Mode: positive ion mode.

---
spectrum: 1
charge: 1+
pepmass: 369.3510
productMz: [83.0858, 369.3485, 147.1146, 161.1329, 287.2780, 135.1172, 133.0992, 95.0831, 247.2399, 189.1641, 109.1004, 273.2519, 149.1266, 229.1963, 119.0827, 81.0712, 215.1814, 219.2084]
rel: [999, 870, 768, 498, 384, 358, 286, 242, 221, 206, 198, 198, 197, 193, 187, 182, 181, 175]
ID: Ion formula C27H45+; adduct and structure open.

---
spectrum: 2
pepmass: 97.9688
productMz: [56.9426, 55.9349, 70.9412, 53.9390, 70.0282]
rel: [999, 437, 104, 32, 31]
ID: Likely inorganic or metal-containing ion.

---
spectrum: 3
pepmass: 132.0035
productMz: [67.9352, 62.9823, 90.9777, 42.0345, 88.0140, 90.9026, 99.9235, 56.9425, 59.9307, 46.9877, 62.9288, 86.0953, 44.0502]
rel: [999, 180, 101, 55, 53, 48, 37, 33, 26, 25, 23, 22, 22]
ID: Likely inorganic or metal-containing ion.

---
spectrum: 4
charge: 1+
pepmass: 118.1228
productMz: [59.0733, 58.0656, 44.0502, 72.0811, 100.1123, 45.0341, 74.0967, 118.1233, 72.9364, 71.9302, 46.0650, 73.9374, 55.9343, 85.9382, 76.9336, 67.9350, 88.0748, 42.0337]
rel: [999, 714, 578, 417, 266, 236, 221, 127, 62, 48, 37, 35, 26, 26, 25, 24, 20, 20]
annotation: [null, "C3H8N+ (loss of C3H8O)", "C2H6N+ (loss of C4H10O)", "C4H10N+ (loss of C2H6O)", "C6H14N+ (loss of H2O)", "C2H5O+ (loss of C4H11N)", "C4H12N+ (loss of C2H4O)", "precursor", null, null, null, null, null, null, null, null, null, null]
ID: [M+H]+ of C6H15NO, probably N,N-Diethylethanolamine, CCN(CC)CCO. Likely class: Organonitrogen compounds.
Candidates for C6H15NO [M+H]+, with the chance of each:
  N,N-Diethylethanolamine, CCN(CC)CCO, p=0.80
  none of these, p=0.20

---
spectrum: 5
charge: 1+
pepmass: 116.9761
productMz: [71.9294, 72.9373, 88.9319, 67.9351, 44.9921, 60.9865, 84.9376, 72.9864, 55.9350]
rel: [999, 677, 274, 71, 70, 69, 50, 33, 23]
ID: Likely inorganic or metal-containing ion.

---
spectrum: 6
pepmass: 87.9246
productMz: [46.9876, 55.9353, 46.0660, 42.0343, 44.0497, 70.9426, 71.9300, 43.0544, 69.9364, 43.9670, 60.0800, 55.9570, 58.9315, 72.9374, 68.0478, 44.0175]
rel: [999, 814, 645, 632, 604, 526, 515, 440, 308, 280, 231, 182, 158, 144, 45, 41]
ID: No formula scored well. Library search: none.

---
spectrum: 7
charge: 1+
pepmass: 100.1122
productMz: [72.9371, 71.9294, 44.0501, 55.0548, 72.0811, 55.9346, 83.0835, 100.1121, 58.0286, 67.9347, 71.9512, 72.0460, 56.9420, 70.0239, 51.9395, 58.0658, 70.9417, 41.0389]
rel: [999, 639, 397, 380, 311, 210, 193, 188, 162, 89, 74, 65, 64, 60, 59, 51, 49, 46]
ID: Likely formula C6H13N ([M+H]+, ion C6H14N+). Some main peaks are unassigned, so the spectrum may be mixed.

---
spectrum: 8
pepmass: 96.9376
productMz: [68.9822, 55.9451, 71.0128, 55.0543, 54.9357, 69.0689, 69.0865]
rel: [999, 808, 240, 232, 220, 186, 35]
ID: Likely inorganic or metal-containing ion.

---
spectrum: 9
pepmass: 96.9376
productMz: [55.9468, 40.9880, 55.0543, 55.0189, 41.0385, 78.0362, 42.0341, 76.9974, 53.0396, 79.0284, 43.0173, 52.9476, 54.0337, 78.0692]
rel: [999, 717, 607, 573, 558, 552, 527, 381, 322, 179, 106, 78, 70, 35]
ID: No formula scored well. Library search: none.

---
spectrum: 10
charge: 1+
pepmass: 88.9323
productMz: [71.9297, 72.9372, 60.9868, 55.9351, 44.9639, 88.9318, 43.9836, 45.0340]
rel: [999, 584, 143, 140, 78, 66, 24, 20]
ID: Likely inorganic or metal-containing ion.

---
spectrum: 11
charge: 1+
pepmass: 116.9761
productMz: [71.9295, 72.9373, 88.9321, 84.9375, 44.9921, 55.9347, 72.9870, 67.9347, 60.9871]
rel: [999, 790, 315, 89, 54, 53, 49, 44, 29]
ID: Likely inorganic or metal-containing ion.

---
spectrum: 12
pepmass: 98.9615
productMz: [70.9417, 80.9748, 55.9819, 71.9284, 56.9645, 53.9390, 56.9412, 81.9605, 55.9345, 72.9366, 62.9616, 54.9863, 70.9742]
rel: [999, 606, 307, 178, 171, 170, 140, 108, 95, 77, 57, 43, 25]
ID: Likely inorganic or metal-containing ion.

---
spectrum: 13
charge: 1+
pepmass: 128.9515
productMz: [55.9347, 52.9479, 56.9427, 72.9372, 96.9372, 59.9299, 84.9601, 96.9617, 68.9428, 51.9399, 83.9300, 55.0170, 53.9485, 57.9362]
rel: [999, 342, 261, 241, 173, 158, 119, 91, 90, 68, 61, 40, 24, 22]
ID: Likely inorganic or metal-containing ion.

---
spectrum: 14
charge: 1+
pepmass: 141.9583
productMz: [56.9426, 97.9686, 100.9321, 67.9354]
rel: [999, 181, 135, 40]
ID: Likely inorganic or metal-containing ion.

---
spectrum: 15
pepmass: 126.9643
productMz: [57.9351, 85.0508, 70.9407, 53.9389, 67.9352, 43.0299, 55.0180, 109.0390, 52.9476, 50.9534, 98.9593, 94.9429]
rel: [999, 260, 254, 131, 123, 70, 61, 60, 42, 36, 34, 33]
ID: Likely inorganic or metal-containing ion.

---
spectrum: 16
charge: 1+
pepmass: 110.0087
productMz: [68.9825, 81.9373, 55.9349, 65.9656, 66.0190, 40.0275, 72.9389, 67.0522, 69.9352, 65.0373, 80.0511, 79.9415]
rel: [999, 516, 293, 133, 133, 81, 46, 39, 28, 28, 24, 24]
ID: Likely inorganic or metal-containing ion.

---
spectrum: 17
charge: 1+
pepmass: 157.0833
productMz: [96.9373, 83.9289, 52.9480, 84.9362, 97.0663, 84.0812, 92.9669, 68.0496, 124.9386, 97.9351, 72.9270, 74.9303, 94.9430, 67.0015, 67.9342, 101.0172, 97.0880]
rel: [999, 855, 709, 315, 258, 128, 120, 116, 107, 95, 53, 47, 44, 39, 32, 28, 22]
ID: Likely inorganic or metal-containing ion.

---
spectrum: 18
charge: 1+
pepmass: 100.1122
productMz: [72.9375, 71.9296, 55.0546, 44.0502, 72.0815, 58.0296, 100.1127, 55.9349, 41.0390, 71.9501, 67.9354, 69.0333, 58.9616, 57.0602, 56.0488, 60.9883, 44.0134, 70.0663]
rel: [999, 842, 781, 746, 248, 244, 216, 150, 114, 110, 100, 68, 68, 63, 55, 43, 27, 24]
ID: Likely formula C6H13N ([M+H]+, ion C6H14N+).

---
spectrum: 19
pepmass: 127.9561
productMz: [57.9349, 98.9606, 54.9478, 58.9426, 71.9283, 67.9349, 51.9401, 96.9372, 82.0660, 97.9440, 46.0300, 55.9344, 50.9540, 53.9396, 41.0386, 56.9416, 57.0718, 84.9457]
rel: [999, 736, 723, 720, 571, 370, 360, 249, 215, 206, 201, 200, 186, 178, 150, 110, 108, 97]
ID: Likely inorganic or metal-containing ion.

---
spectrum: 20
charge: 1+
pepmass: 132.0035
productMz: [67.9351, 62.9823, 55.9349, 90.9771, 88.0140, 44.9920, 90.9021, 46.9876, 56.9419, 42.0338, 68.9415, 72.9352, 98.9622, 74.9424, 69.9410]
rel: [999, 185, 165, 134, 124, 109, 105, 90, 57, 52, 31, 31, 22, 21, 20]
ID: Likely inorganic or metal-containing ion.

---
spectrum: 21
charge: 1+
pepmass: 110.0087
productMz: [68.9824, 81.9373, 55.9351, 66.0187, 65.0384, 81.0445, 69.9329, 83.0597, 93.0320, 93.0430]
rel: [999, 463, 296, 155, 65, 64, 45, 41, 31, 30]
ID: Likely inorganic or metal-containing ion.

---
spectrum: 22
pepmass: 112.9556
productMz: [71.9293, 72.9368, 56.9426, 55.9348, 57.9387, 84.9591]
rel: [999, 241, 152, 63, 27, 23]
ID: Likely inorganic or metal-containing ion.

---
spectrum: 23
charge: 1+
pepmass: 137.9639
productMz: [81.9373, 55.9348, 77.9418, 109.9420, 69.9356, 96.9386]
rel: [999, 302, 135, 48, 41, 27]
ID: Likely inorganic or metal-containing ion.

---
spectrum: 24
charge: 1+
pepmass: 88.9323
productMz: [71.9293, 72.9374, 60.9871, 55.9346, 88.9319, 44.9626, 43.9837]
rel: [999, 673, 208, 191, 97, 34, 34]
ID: Likely inorganic or metal-containing ion.

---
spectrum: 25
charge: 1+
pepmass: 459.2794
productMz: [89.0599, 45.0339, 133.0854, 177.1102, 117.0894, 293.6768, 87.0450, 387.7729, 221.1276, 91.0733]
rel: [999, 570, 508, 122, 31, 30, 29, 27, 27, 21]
annotation: ["C4H9O2+ (*CCOCCO)", "C2H5O+", "C6H13O3+ (*CCOCCOCCO)", null, null, null, null, null, null, null]
ID: [M+H]+ of C20H42O11, probably decaethylene glycol, OCCOCCOCCOCCOCCOCCOCCOCCOCCOCCO. Likely class: Organooxygen compounds.
Candidates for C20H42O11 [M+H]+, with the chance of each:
  decaethylene glycol, OCCOCCOCCOCCOCCOCCOCCOCCOCCOCCO, p=0.81
  none of these, p=0.19

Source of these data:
Organism or sample type: Homo sapiens
Acquired on: 6545 Q-TOF LC/MS
Project: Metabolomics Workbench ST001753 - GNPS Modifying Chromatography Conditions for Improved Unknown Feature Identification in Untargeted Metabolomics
